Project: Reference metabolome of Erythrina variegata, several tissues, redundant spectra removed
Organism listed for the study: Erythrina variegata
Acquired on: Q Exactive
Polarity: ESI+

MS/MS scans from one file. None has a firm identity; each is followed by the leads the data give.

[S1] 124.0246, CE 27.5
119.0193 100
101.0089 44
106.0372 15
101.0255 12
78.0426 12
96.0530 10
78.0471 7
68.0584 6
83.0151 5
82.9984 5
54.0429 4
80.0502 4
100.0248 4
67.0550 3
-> Reads as magnesium adduct ion (MgC4H6NO2+). Confidence 0.91.

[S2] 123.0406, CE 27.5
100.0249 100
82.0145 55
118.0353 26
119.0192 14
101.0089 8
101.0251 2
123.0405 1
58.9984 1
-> Reads as magnesium adduct ion (MgC4H7N2O+). Confidence 0.82.

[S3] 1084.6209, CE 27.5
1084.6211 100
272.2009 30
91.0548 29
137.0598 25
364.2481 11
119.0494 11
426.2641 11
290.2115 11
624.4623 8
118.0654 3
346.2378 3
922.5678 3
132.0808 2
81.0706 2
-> Small ions: 132.0808 C9H10N+, 118.0654 C8H8N+, 91.0548 C7H7+, 81.0706 C6H9+. Possible markers: 91.0548 (benzyl or tropylium).

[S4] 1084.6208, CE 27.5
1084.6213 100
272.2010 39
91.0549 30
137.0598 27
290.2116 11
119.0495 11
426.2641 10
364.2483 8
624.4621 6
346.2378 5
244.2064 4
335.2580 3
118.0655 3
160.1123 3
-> Small ions: 160.1123 C11H14N+, 118.0655 C8H8N+, 91.0549 C7H7+. Possible markers: 91.0549 (benzyl or tropylium).

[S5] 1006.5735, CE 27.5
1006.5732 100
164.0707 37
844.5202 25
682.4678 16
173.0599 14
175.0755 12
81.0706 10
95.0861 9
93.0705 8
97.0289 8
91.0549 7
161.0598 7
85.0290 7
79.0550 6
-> Precursor loses C6H10O5 to 844.5202, C12H20O10 to 682.4678. Small ions: 97.0289 C5H5O2+, 95.0861 C7H11+, 93.0705 C7H9+, 91.0549 C7H7+, 85.0290 C4H5O2+, 81.0706 C6H9+, 79.0550 C6H7+. Possible markers: 91.0549 (benzyl or tropylium).
